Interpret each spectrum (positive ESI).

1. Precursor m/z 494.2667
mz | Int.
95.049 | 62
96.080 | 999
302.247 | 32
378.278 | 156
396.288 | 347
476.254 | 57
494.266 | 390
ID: Formula candidates: C27H41ClNO5+ (score 0.09, explains 100%). Neutral losses: H3PO4 to 396.288. Fragments with one fitting formula: 96.080 C6H10N+, 95.049 C6H7O+. tR 410 s.

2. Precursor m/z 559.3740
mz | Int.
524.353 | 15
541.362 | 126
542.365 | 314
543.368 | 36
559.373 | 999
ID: Ion formula probably C32H51N2O6+. A better scan would help confirm this. tR 406 s.

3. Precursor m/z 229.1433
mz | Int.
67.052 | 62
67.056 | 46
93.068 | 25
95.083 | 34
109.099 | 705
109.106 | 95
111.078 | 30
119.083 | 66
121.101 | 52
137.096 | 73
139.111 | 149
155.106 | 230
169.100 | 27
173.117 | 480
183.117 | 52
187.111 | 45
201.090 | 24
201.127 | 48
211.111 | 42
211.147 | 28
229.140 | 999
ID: Fragments with one fitting formula: 173.117 C9H17O3+, 155.106 C9H15O2+, 139.111 C9H15O+, 137.096 C9H13O+, 121.101 C9H13+. tR 397 s.

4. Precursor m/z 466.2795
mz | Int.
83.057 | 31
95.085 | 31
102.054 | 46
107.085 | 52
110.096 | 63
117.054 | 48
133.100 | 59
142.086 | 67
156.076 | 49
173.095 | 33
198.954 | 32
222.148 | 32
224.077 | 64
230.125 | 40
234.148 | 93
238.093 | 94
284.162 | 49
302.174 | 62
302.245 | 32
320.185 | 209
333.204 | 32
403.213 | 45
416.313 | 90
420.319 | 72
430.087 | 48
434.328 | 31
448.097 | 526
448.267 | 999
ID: Ion C25H40NO7+, likely [M+H]+ of C25H39NO7; structure open. (p = 0.72). tR 398 s.
Fragment ions: 102.054 = C4H8NO2+; 107.085 = C8H11+; 110.096 = C7H12N+; 117.054 = C5H9O3+; 133.100 = C10H13+; 142.086 = C7H12NO2+; 234.148 = C14H20NO2+; 302.174 = C18H24NO3+ (loss of C7H16O4); 320.185 = C18H26NO4+ (loss of C7H14O3); 448.267 = C25H38NO6+ (loss of H2O)

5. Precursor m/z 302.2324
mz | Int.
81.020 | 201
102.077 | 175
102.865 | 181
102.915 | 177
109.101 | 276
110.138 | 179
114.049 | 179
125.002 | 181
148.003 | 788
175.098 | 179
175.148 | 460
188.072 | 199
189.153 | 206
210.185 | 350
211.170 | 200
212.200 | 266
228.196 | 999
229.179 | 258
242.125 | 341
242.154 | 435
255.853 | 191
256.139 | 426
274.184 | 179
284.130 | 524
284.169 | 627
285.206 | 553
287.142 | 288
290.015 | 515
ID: Ion C16H32NO4+, likely [M+H]+ of C16H31NO4; structure open. tR 393 s.

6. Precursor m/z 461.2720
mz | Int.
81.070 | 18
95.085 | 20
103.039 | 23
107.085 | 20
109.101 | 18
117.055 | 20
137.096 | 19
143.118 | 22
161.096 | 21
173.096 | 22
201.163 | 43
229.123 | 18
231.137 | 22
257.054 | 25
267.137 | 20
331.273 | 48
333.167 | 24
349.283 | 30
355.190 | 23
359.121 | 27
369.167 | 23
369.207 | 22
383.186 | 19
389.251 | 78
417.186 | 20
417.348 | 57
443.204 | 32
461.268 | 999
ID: Ion formula C21H42NaO9+; adduct and structure open. This ion alone may not settle the call. tR 407 s.

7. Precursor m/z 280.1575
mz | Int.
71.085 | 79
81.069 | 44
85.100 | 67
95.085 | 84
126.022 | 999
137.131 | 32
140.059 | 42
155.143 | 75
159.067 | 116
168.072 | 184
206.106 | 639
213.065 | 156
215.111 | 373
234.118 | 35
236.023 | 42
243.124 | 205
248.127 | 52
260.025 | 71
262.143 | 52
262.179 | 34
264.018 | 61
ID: [M+H]+ of C12H25NO4S; a weak lead is Tau-C10:0, CCCCCCCCCC(=O)NCCS(=O)(=O)O or something close to it. tR 393 s.

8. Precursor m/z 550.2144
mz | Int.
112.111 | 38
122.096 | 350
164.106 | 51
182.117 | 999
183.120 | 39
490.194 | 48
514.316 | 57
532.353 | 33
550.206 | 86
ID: Fragments with one fitting formula: 164.106 C10H14NO+, 122.096 C8H12N+. tR 402 s.

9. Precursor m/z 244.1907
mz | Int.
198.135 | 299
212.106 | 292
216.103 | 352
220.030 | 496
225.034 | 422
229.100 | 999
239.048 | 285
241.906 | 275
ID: Ion formula probably C13H26NO3+. A better scan would help confirm this. tR 386 s.

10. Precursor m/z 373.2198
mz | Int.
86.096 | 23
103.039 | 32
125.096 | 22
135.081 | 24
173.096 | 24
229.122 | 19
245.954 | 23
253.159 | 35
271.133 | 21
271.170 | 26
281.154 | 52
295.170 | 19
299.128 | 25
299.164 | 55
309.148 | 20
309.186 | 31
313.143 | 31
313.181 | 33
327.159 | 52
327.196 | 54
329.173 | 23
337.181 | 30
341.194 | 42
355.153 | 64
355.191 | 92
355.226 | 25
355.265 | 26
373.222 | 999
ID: Fragments with one fitting formula: 103.039 C4H7O3+, 86.096 C5H12N+. Possible markers: 86.096 (leucine or isoleucine immonium). tR 395 s.

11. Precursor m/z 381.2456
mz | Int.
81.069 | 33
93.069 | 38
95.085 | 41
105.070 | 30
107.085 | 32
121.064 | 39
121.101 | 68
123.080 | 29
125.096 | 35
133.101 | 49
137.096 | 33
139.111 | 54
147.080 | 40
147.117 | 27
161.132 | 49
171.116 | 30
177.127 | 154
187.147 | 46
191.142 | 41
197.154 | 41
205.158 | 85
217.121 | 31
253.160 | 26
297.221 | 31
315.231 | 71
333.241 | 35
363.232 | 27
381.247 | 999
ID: Formula candidates: C22H37O3S+ (score 0.75, explains 91%). If C22H37O3S+: main product ions: 333.241 C21H33O3+, 315.231 C21H31O2+, 253.160 C15H25OS+, 217.121 C14H17O2+, 205.158 C14H21O+, 191.142 C13H19O+, 187.147 C14H19+, 177.127 C12H17O+, 171.116 C13H15+, 161.132 C12H17+, 147.117 C11H15+, 147.080 C10H11O+, 139.111 C9H15O+, 137.096 C9H13O+, 133.101 C10H13+, 125.096 C8H13O+, 123.080 C8H11O+, 121.101 C9H13+, 121.064 C8H9O+, 107.085 C8H11+, 105.070 C8H9+, 95.085 C7H11+, 93.069 C7H9+, 81.069 C6H9+. Neutral losses: CH4S to 333.241. tR 415 s.

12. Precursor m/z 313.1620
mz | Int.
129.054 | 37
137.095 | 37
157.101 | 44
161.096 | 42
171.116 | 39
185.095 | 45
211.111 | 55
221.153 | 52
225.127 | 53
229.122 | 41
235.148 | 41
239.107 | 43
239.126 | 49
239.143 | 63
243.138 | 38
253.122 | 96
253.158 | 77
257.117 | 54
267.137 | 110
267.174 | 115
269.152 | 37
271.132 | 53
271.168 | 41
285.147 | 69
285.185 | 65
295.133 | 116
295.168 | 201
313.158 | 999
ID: Fragments with one fitting formula: 171.116 C13H15+, 157.101 C12H13+, 137.095 C9H13O+, 129.054 C6H9O3+. tR 385 s.

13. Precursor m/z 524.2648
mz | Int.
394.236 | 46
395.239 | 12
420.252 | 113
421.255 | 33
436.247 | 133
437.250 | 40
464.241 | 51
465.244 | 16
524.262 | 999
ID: Ion formula probably C30H38NO7+. (p = 0.69). tR 405 s.
Fragment ions: 394.236 = C25H32NO3+ (loss of C5H6O4); 420.252 = C27H34NO3+ (loss of C3H4O4); 436.247 = C27H34NO4+ (loss of C3H4O3); 464.241 = C28H34NO5+ (loss of C2H4O2); 524.262 = precursor

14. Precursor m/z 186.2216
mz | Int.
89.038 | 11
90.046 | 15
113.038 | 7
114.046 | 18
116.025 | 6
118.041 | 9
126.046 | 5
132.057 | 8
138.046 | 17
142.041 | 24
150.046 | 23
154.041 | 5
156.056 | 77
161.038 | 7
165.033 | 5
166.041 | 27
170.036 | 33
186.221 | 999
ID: Not annotated. tR 393 s.

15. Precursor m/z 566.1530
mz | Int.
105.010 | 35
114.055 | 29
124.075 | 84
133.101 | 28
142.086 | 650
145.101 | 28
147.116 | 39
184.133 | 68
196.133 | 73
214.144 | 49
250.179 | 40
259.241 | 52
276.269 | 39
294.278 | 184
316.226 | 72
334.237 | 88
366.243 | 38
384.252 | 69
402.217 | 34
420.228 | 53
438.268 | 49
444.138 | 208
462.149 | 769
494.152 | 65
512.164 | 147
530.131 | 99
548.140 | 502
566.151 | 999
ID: Neutral losses: H2O to 548.140, 2 H2O to 530.131. Fragments with one fitting formula: 147.116 C11H15+, 142.086 C7H12NO2+, 124.075 C7H10NO+. tR 401 s.

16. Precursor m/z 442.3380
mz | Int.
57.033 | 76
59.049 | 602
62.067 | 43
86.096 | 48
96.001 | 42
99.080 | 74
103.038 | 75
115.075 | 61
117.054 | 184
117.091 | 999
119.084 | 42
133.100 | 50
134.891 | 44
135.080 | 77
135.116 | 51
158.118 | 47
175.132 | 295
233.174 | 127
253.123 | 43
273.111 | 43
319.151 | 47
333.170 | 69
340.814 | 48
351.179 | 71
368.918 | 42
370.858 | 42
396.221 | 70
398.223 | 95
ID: [M+NH4]+ of C21H44O8, probably PPG (7), CC(O)COC(C)COC(C)COC(C)COC(C)COC(C)COC(C)CO. Class: Organooxygen compounds. (p = 0.81). tR 390 s.
Candidates for C21H44O8 [M+NH4]+, with the chance of each: PPG (7), CC(O)COC(C)COC(C)COC(C)COC(C)COC(C)COC(C)CO, p=81%; CC(O)COCC(C)OCC(C)OCC(C)OCC(C)OCC(C)OCC(C)O, p=3%; none of these, p=16%
Fragment ions: 57.033 = C3H5O+; 59.049 = C3H7O+; 99.080 = C6H11O+; 103.038 = C4H7O3+; 115.075 = C6H11O2+; 117.054 = C5H9O3+; 117.091 = C6H13O2+; 119.084 = C9H11+; 133.100 = C10H13+; 135.080 = C9H11O+; 135.116 = C10H15+; 158.118 = C8H16NO2+; 175.132 = C9H19O3+; 233.174 = C12H25O4+

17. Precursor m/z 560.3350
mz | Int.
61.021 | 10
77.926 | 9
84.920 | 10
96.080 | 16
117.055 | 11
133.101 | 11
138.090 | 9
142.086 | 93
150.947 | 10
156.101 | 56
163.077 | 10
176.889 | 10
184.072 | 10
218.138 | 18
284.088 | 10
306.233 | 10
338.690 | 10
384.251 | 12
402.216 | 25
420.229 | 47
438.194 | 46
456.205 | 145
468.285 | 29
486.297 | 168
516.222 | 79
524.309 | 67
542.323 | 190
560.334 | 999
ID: Neutral losses: H2O to 542.323. Fragments with one fitting formula: 156.101 C8H14NO2+, 142.086 C7H12NO2+, 117.055 C5H9O3+, 96.080 C6H10N+. tR 403 s.

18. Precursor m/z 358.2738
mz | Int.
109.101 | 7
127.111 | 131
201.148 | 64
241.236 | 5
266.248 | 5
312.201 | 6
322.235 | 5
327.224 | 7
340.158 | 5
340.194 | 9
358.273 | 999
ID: Ion formula probably C23H36NO2+. A better scan would help confirm this. (p = 0.75). tR 419 s.
Fragment ions: 109.101 = C8H13+; 127.111 = C8H15O+; 358.273 = precursor

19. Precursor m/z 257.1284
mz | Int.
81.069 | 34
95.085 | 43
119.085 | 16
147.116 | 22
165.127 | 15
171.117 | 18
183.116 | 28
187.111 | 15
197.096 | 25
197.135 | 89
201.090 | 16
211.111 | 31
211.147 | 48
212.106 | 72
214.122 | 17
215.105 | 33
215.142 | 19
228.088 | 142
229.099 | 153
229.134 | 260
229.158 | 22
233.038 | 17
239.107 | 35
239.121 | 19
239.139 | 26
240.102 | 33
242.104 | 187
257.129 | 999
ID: Ion formula C15H17N2O2+; adduct and structure open. A better scan would help confirm this. tR 386 s.

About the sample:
Source given for the study: environmental samples
Instrument: LTQ Orbitrap Elite
Extract: PPL solid-phase extraction
Latitude and longitude as deposited: 32.58 N, 117.13 W
Setting: surf zone
Material: seawater or river water
Site: Imperial Beach
Method: LC-MS/MS positive mode, LTQ Orbitrap Elite
Dataset: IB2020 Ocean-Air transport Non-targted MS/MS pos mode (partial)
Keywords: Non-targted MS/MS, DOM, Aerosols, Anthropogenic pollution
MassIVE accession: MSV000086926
